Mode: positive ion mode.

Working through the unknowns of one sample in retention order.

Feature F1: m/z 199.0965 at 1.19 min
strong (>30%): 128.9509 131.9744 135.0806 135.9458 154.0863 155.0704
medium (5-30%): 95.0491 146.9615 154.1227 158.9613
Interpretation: Tentative composition C10H15O4+. This scan alone may not settle the call. Some main peaks are unassigned, so the spectrum may be mixed.

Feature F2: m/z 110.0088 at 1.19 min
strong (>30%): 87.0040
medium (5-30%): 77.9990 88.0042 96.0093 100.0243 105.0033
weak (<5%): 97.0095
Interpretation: Reads as magnesium adduct ion (MgC3H4NO2+).

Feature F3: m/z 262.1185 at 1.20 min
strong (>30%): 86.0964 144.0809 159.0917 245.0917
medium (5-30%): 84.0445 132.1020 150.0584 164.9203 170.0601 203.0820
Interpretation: Fragments: 245.0917 C13H13N2O3+, 86.0964 C5H12N+. Likely Trp-gly, NC(Cc1c[nH]c2ccccc12)C(=O)NCC(=O)O or a close isomer (C13H15N3O3, [M+H]+).
Structure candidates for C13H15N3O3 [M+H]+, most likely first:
- 0.77 Trp-gly, NC(Cc1c[nH]c2ccccc12)C(=O)NCC(=O)O
- 0.23 none of these

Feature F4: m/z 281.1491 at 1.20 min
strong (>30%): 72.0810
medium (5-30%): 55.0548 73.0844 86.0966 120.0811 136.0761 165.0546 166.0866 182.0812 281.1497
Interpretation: Fragments: 182.0812 C9H12NO3+, 136.0761 C8H10NO+, 120.0811 C8H10N+, 72.0810 C4H10N+. Likely Val-Tyr, CC(C)C(N)C(=O)NC(Cc1ccc(O)cc1)C(=O)O or a close isomer (C14H20N2O4, [M+H]+).
Structure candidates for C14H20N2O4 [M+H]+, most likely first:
- 0.84 Val-Tyr, CC(C)C(N)C(=O)NC(Cc1ccc(O)cc1)C(=O)O
- 0.16 none of these

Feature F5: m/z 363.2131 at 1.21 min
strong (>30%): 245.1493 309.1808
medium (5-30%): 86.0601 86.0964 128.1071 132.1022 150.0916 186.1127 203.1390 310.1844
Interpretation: Fragments: 309.1808 C16H25N2O4+, 245.1493 C11H21N2O4+, 150.0916 C9H12NO+, 86.0964 C5H12N+. Ion C16H31N2O7+, likely [M+H]+ of C16H30N2O7; structure open.

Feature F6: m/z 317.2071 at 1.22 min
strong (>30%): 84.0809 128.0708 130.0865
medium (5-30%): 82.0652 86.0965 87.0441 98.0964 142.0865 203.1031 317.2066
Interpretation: Ion C15H29N2O5+, likely [M+H]+ of C15H28N2O5; structure open. Likely class: Carboxylic acids and derivatives.

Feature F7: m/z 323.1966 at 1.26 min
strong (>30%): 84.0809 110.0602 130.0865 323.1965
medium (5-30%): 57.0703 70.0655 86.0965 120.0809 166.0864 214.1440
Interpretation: Assigned ions: 130.0865 C6H12NO2+, 110.0602 C6H8NO+, 84.0809 C5H10N+. Tentative composition C17H27N2O4+.

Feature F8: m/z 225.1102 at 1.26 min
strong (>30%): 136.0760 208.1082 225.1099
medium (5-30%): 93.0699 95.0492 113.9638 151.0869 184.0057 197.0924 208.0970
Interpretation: By mass alone: 151.0869 C8H11N2O+, 93.0699 C7H9+.
